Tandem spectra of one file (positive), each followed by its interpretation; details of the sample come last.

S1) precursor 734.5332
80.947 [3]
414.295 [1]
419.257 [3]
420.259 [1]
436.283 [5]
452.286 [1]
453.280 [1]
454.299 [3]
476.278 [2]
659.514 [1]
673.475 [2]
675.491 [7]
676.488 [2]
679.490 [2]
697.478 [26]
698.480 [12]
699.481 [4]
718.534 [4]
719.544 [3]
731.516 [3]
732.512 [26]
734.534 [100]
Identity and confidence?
Best ion formula, uncertain: C44H73NNaO6+. This scan alone may not settle the call. Retention time: 598 s.

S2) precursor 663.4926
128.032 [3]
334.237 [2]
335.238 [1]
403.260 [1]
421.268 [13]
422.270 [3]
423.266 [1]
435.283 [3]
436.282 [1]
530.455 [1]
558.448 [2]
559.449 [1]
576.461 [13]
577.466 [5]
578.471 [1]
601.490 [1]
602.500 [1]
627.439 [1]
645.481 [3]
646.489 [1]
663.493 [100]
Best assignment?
Tentatively Topostin D (D640), CCCCCCCCCCCCCC(CC(=O)NCC(=O)NC(CO)C(=O)O)OC(=O)CCCCCCCCCCCC(C)C or a related isomer (C36H68N2O7, [M+Na]+). Class: Carboxylic acids and derivatives. Retention time: 586 s.
Peak assignments: 663.493 C36H68N2NaO7+ precursor; 646.489 C36H67N2NaO6+•; 645.481 C36H66N2NaO6+ (loss of H2O); 601.490 C35H66N2NaO4+ (loss of CH2O3); 558.448 C33H61NNaO4+; 435.283 C22H40N2NaO5+; 421.268 C21H38N2NaO5+; 334.237 C20H32NO3+; 128.032 C3H7NNaO3+
Structure candidates for C36H68N2O7 [M+Na]+, most likely first: CC(C)CCCCCCCCCCCC(=O)OC(CCCCCCCCCCC(C)C)CC(=O)NCC(=O)NC(CO)C(=O)O, p=0.30; Topostin D (D640), CCCCCCCCCCCCCC(CC(=O)NCC(=O)NC(CO)C(=O)O)OC(=O)CCCCCCCCCCCC(C)C, p=0.11; NAGlySer 15:0/16:0, CCCCCCCCCCCCCCC(=O)OC(CCCCCCCC)CCCCCCC(=O)NCC(=O)NC(CO)C(=O)O, p=0.04; CC(C)CCCCCCCCCCCC(CC(=O)NCC(=O)NC(CO)C(=O)O)OC(=O)CCCCCCCCCCC(C)C (in silico), p=0.03; none of these, p=0.52

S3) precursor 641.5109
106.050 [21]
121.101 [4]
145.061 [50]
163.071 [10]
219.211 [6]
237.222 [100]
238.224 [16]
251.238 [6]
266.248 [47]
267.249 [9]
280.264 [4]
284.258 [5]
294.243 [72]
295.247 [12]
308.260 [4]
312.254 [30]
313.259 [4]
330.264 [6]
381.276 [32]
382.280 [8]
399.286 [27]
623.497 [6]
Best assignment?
C36H69N2O7+; most likely C36H68N2O7 as [M+H]+. No structure assigned. Class: Carboxylic acids and derivatives. Retention time: 588 s.
Peak assignments: 623.497 C36H67N2O6+ (loss of H2O); 399.286 C21H39N2O5+; 381.276 C21H37N2O4+; 330.264 C18H36NO4+; 312.254 C18H34NO3+; 294.243 C18H32NO2+; 284.258 C17H34NO2+; 280.264 C18H34NO+; 266.248 C17H32NO+; 251.238 C17H31O+; 237.222 C16H29O+; 219.211 C16H27+; 163.071 C5H11N2O4+; 145.061 C5H9N2O3+; 121.101 C9H13+; 106.050 C3H8NO3+
Structure candidates for C36H68N2O7 [M+H]+, most likely first: Topostin D (D640), CCCCCCCCCCCCCC(CC(=O)NCC(=O)NC(CO)C(=O)O)OC(=O)CCCCCCCCCCCC(C)C, p=0.21; CC(C)CCCCCCCCCCCC(=O)OC(CCCCCCCCCCC(C)C)CC(=O)NCC(=O)NC(CO)C(=O)O, p=0.20; NAGlySer 15:0/16:0, CCCCCCCCCCCCCCC(=O)OC(CCCCCCCC)CCCCCCC(=O)NCC(=O)NC(CO)C(=O)O, p=0.13; none of these, p=0.46

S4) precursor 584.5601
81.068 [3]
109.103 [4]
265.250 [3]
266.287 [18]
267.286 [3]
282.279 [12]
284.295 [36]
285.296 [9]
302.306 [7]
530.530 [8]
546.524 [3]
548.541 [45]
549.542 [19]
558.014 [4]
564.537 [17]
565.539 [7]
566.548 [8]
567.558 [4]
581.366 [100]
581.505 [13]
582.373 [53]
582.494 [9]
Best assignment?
Ion formula C36H74NO4+; adduct and structure open. This scan alone may not settle the call. Much of the strong signal is not assigned to this ion. Retention time: 583 s.

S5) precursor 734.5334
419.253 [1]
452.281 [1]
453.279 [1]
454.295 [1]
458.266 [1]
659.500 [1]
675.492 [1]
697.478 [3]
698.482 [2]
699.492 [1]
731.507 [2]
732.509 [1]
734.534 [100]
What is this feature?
Best ion formula, uncertain: C44H73NNaO6+. This scan alone may not settle the call. Retention time: 596 s.

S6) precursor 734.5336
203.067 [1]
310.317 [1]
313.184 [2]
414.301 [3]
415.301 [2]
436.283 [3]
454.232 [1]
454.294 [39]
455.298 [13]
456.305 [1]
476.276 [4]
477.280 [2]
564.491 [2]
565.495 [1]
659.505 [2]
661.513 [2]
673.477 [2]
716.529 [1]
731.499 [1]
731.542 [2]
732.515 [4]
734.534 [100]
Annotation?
Tentatively CCCCCC=CCC=CCCCCCCCC(=O)OC1CCC2(C)C(CCC3C2CC(O)C2(C)C(C(C)CCC(=O)NCC(=O)O)CCC32)C1 or a related isomer (C44H73NO6, [M+Na]+). Class: Steroids and steroid derivatives. Retention time: 588 s.
Peak assignments: 734.534 C44H73NNaO6+ precursor; 673.477 C42H66NaO5+ (loss of C2H7NO); 661.513 C42H70NaO4+ (loss of C2H3NO2); 659.505 C44H67O4+ (loss of H6NNaO2); 476.276 C28H39NNaO4+; 414.301 C26H40NO3+
Structure candidates for C44H73NO6 [M+Na]+, most likely first: CCCCCC=CCC=CCCCCCCCC(=O)OC1CCC2(C)C(CCC3C2CC(O)C2(C)C(C(C)CCC(=O)NCC(=O)O)CCC32)C1, p=0.66; CCCCCC=CCC=CCCCCCCCC(=O)OC1CC2C(CCC3CC(O)CCC32C)C2CCC(C(C)CCC(=O)NCC(=O)O)C12C (in silico), p=0.04; none of these, p=0.30

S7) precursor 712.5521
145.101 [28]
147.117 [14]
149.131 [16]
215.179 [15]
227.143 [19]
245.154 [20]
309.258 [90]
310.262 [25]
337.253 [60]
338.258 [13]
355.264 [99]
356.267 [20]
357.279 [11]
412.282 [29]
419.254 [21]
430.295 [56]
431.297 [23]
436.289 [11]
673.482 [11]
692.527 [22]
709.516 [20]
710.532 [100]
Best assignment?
C44H74NO6+; most likely C44H73NO6 as [M+H]+. No structure assigned. Retention time: 597 s.
Peak assignments: 430.295 C26H40NO4+; 412.282 C23H40O6+•; 357.279 C24H37O2+; 355.264 C24H35O2+; 337.253 C24H33O+; 309.258 C23H33+; 245.154 C16H21O2+; 227.143 C16H19O+; 215.179 C16H23+; 147.117 C11H15+; 145.101 C11H13+
Structure candidates for C44H73NO6 [M+H]+, most likely first: CCCCCCCCC=CCCCCCCCC(=O)OC1CCC2(C)C(CCC3C2CC(=O)C2(C)C(C(C)CCC(=O)NCC(=O)O)CCC32)C1 (in silico), p=0.21; none of these, p=0.79

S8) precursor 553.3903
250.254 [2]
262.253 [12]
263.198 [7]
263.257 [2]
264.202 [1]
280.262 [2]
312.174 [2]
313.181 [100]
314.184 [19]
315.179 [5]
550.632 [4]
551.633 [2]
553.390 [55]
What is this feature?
C30H58NaO5S+; most likely C30H58O5S as [M+Na]+. No structure assigned. Retention time: 588 s.
Peak assignments: 553.390 C30H58NaO5S+ precursor; 263.198 C15H28NaO2+
Structure candidates for C30H58O5S [M+Na]+, most likely first: Didodecyl 3,3'-sulphinylbispropionate, CCCCCCCCCCCCOC(=O)CC[S+]([O-])CCC(=O)OCCCCCCCCCCCC, p=0.37; none of these, p=0.63

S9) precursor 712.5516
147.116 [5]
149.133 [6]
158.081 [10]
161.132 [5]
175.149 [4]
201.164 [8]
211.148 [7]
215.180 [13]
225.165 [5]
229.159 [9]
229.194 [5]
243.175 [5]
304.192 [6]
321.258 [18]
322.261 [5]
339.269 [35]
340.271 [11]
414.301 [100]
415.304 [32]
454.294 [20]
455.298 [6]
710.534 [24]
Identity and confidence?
Tentatively CCCCCC=CCC=CCCCCCCCC(=O)OC1CCC2(C)C(CCC3C2CC(O)C2(C)C(C(C)CCC(=O)NCC(=O)O)CCC32)C1 or a related isomer (C44H73NO6, [M+H]+). Retention time: 587 s.
Peak assignments: 454.294 C28H40NO4+; 414.301 C26H40NO3+; 339.269 C24H35O+; 321.258 C24H33+; 304.192 C18H26NO3+; 243.175 C17H23O+; 229.194 C17H25+; 229.159 C16H21O+; 225.165 C17H21+; 215.180 C16H23+; 211.148 C16H19+; 201.164 C15H21+; 175.149 C13H19+; 161.132 C12H17+; 158.081 C7H12NO3+; 149.133 C11H17+
Structure candidates for C44H73NO6 [M+H]+, most likely first: CCCCCC=CCC=CCCCCCCCC(=O)OC1CCC2(C)C(CCC3C2CC(O)C2(C)C(C(C)CCC(=O)NCC(=O)O)CCC32)C1, p=0.59; none of these, p=0.41

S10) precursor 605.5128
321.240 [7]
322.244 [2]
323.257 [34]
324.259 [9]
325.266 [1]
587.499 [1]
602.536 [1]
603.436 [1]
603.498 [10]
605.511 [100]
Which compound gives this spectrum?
C36H70NaO5+; most likely C36H70O5 as [M+Na]+. No structure assigned. Another ion of the same compound would help confirm this. Retention time: 612 s.
Peak assignments: 605.511 C36H70NaO5+ precursor; 321.240 C18H34NaO3+

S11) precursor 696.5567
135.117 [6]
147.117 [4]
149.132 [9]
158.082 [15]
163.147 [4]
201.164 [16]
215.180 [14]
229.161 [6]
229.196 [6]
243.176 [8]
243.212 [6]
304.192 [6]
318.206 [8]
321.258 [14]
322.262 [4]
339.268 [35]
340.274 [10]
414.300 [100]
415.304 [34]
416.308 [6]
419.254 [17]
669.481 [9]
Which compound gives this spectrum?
Best ion formula, uncertain: C44H74NO5+. Retention time: 601 s.
Peak assignments: 414.300 C26H40NO3+; 339.268 C24H35O+; 321.258 C24H33+; 318.206 C19H28NO3+; 304.192 C18H26NO3+; 243.212 C18H27+; 229.196 C17H25+; 215.180 C16H23+; 201.164 C15H21+; 158.082 C7H12NO3+; 149.132 C11H17+; 135.117 C10H15+

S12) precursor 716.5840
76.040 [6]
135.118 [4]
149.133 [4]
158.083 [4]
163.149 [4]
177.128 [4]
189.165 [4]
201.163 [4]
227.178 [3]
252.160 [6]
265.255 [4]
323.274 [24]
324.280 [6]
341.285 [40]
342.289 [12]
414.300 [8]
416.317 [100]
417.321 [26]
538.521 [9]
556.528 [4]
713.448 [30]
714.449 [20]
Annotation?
Best ion formula, uncertain: C44H78NO6+. Retention time: 579 s.
Peak assignments: 538.521 C34H68NO3+; 416.317 C26H42NO3+; 414.300 C26H40NO3+; 341.285 C24H37O+; 323.274 C24H35+; 252.160 C14H22NO3+; 149.133 C11H17+; 76.040 C2H6NO2+
Structure candidates for C44H77NO6 [M+H]+, most likely first: CCCCCCC(O)CCCCCCCCCCC(=O)OC1CCC2(C)C(CCC3C2CCC2(C)C(C(C)CCC(=O)NCC(=O)O)CCC32)C1 (in silico), p=0.18; none of these, p=0.82

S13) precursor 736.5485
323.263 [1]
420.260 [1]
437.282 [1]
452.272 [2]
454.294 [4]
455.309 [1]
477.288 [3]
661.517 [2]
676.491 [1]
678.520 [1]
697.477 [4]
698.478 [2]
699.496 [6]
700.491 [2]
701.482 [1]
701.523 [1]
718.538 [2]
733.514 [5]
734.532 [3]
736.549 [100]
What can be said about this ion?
Best ion formula, uncertain: C44H75NNaO6+. This scan alone may not settle the call. Retention time: 610 s.

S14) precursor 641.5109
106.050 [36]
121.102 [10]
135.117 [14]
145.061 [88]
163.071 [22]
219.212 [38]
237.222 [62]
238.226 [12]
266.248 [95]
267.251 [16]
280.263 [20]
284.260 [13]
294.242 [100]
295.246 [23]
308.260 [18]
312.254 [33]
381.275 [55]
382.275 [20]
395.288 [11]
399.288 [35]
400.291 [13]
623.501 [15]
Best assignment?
C36H69N2O7+; most likely C36H68N2O7 as [M+H]+. No structure assigned. Class: Carboxylic acids and derivatives. Retention time: 586 s.
Peak assignments: 623.501 C36H67N2O6+ (loss of H2O); 381.275 C21H37N2O4+; 312.254 C18H34NO3+; 308.260 C19H34NO2+; 294.242 C18H32NO2+; 284.260 C17H34NO2+; 280.263 C18H34NO+; 266.248 C17H32NO+; 237.222 C16H29O+; 163.071 C5H11N2O4+; 145.061 C5H9N2O3+; 135.117 C10H15+; 121.102 C9H13+; 106.050 C3H8NO3+
Structure candidates for C36H68N2O7 [M+H]+, most likely first: Topostin D (D640), CCCCCCCCCCCCCC(CC(=O)NCC(=O)NC(CO)C(=O)O)OC(=O)CCCCCCCCCCCC(C)C, p=0.21; CC(C)CCCCCCCCCCCC(=O)OC(CCCCCCCCCCC(C)C)CC(=O)NCC(=O)NC(CO)C(=O)O, p=0.20; NAGlySer 15:0/16:0, CCCCCCCCCCCCCCC(=O)OC(CCCCCCCC)CCCCCCC(=O)NCC(=O)NC(CO)C(=O)O, p=0.13; none of these, p=0.46

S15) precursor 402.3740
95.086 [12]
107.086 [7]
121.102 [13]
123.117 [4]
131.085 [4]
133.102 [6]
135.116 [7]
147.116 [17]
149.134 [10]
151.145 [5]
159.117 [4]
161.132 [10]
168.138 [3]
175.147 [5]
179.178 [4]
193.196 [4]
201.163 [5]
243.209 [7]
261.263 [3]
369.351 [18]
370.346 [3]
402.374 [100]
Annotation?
C27H48NO+; most likely C27H47NO as [M+H]+. No structure assigned. Retention time: 604 s.
Peak assignments: 402.374 C27H48NO+ precursor; 370.346 C26H44N+ (loss of CH4O); 201.163 C15H21+; 175.147 C13H19+; 168.138 C10H18NO+; 161.132 C12H17+; 159.117 C12H15+; 147.116 C11H15+; 131.085 C10H11+; 123.117 C9H15+; 121.102 C9H13+; 107.086 C8H11+; 95.086 C7H11+
Structure candidates for C27H47NO [M+H]+, most likely first: CC(C)CCCC(C)C1CCC2C3CC=C4CC(NO)CCC4(C)C3CCC12C, p=0.28; CNC(C)CCCC(C)C1CCC2C3CC=C4CC(O)CCC4(C)C3CCC12C, p=0.06; CC(C)CCCC(C)C1CCC2C3CC=C4CC(ON)CCC4(C)C3CCC12C, p=0.05; CC(C)CCCC(C)C1CCC2C3CC(=NO)C4CCCCC4(C)C3CCC12C, p=0.04; none of these, p=0.57

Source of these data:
Source: Homo sapiens
Instrument: maXis
Study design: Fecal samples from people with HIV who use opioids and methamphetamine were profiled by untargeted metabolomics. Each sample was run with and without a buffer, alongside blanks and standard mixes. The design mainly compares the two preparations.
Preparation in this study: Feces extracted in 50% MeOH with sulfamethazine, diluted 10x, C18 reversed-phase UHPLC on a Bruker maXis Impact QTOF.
Method: C18 RP-UHPLC, Bruker maXis Impact
Material: feces
Extract: 50% methanol
Treatment: no buffer
Clinical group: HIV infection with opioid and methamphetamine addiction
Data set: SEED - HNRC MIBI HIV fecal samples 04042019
Keywords: CMI, SEED, HIV, fecal, Human
